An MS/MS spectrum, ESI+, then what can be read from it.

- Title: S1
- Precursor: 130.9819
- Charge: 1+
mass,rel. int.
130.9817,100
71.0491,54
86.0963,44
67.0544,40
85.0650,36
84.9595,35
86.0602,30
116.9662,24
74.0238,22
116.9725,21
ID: No confident formula. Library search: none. Elutes at 2.2 min.

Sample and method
Acquired on: Q Exactive
Study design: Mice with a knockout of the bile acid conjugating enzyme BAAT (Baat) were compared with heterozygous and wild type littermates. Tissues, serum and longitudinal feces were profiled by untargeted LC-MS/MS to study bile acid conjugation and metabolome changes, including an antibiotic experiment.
Run type: blank
Data set: BAAT knockout mouse metabolome
Keywords: Mouse, bile acid, BAAT
Accession: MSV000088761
